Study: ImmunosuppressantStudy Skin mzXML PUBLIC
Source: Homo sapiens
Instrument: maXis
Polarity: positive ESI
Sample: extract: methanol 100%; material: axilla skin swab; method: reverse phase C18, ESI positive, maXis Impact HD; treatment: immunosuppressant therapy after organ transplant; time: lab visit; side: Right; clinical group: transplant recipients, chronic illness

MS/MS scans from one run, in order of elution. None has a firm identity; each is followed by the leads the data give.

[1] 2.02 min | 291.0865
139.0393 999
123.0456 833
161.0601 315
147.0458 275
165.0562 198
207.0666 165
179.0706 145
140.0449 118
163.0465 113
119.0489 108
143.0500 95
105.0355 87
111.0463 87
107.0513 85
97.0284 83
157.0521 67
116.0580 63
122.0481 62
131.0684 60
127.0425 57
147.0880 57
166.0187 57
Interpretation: Tentatively epicatechin, Oc1cc(O)c2c(c1)OC(c1ccc(O)c(O)c1)C(O)C2 or a related isomer (C15H14O6, [M+H]+). A better scan would help confirm this.
Assigned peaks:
97.0284: C5H5O2+
119.0489: C8H7O+
139.0393: C7H7O3+
143.0500: C10H7O+
161.0601: C10H9O2+
179.0706: C10H11O3+
207.0666: C11H11O4+ (C4H4O2 lost)
Candidates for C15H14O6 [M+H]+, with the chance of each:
epicatechin, Oc1cc(O)c2c(c1)OC(c1ccc(O)c(O)c1)C(O)C2 0.32
3`,4,4`,5,7-Pentahydroxyflavan, Oc1cc(O)c2c(c1)OC(c1ccc(O)c(O)c1)CC2O 0.14
none of these 0.54

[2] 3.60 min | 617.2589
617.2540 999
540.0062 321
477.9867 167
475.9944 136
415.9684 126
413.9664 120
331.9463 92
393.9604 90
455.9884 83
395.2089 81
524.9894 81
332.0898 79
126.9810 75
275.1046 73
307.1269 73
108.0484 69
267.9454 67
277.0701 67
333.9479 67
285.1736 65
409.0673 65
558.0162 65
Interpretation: Tentative composition C30H42NaO12+. A better scan would help confirm this.

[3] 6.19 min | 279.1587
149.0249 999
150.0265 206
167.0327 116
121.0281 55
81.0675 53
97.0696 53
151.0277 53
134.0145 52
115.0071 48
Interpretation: Composition C16H23O4+; not identified further. A better scan would help confirm this. Some main peaks are unassigned, so the spectrum may be mixed.

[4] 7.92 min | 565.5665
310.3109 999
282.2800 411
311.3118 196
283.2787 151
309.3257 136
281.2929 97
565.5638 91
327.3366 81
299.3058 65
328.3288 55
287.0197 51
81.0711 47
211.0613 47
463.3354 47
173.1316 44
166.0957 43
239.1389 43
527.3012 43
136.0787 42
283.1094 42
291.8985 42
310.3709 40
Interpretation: Likely N-[2-(hexadecanoylamino)ethyl]octadecanamide, CCCCCCCCCCCCCCCCCC(=O)NCCNC(=O)CCCCCCCCCCCCCCC or a close isomer (C36H72N2O2, [M+H]+). Class: Fatty Acyls. A better scan would help confirm this.
Assigned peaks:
173.1316: C13H17+
282.2800: C18H36NO+
299.3058: C18H39N2O+
309.3257: C20H41N2+
310.3109: C20H40NO+
327.3366: C20H43N2O+
565.5638: C36H73N2O2+ (precursor)
Candidates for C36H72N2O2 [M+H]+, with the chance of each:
N-[2-(hexadecanoylamino)ethyl]octadecanamide, CCCCCCCCCCCCCCCCCC(=O)NCCNC(=O)CCCCCCCCCCCCCCC 0.73
none of these 0.27

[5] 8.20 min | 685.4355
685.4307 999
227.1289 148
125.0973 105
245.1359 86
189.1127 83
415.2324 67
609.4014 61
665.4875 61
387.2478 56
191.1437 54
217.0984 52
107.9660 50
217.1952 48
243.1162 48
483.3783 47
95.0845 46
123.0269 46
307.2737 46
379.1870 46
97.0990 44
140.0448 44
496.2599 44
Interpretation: Fragments with one fitting formula: 140.0448 C5H6N3O2+.

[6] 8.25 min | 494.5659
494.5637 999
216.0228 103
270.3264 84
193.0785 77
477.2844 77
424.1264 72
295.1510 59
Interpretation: Tentative composition C34H72N+.

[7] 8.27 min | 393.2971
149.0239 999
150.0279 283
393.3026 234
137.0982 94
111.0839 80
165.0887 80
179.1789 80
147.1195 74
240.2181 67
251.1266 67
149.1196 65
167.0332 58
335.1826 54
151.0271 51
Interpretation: Ion C22H42NaO4+, likely [M+Na]+ of C22H42O4; structure open.

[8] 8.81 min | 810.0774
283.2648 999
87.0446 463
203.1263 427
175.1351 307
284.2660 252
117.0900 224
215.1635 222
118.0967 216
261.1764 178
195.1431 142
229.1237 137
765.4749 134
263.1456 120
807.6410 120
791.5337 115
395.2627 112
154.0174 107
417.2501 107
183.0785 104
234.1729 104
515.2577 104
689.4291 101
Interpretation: Fragments with one fitting formula: 118.0967 C4H12N3O+, 87.0446 C4H7O2+.

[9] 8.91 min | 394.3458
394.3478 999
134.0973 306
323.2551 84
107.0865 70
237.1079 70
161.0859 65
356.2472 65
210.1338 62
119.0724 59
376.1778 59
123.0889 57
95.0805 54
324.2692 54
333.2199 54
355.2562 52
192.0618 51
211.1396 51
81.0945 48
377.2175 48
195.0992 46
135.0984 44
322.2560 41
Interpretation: [M+H]+ of C28H43N; best candidate, uncertain: DODPA, CC(C)(C)CC(C)(C)c1ccc(Nc2ccc(C(C)(C)CC(C)(C)C)cc2)cc1.

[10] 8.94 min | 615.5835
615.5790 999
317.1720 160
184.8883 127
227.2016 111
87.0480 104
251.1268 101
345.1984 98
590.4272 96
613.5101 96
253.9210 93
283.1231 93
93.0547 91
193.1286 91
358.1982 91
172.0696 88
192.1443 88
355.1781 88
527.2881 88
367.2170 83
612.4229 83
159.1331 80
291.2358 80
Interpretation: Tentative composition C38H76N2NaO2+. Another ion of the same compound would help confirm this.

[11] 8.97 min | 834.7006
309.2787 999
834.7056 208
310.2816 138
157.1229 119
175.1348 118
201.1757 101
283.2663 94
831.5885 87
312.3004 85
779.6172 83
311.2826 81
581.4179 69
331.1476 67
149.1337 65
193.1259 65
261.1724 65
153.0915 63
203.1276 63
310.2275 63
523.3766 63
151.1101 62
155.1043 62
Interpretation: Fragments with one fitting formula: 157.1229 C9H17O2+.

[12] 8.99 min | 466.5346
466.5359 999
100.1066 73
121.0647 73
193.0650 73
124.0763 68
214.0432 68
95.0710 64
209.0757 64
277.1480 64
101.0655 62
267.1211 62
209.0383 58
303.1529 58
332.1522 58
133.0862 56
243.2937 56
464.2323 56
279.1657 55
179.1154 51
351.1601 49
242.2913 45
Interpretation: Tentative composition C32H68N+. A better scan would help confirm this.

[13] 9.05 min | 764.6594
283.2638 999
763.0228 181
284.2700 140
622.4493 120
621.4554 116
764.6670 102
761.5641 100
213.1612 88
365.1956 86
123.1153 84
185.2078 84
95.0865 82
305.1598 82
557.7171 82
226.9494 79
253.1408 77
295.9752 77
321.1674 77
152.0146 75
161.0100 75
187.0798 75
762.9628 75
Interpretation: Fragments with one fitting formula: 95.0865 C7H11+.

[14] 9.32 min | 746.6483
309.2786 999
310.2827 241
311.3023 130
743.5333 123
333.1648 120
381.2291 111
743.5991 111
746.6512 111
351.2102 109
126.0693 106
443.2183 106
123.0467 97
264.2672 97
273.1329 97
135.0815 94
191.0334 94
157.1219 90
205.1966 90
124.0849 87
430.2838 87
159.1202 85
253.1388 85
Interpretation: Fragments with one fitting formula: 135.0815 C9H11O+.

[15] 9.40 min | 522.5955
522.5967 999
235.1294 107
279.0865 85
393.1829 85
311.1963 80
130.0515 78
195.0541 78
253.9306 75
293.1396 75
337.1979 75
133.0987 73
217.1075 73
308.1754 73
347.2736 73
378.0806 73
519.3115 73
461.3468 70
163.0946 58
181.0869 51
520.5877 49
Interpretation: Tentative composition C36H76N+. A better scan would help confirm this.

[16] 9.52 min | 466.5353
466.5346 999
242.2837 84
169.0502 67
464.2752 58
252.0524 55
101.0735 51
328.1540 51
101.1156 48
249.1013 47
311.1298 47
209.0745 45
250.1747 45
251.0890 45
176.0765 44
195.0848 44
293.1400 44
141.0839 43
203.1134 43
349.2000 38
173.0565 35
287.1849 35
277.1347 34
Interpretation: Tentative composition C32H68N+.

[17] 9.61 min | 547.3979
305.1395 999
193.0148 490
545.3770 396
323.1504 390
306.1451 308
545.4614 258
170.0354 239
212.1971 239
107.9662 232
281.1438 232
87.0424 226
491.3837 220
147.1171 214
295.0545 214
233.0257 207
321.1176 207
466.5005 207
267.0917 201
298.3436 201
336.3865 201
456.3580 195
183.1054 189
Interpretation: Ion C33H55O6+, likely [M+H]+ of C33H54O6; structure open. Some main peaks are unassigned, so the spectrum may be mixed.
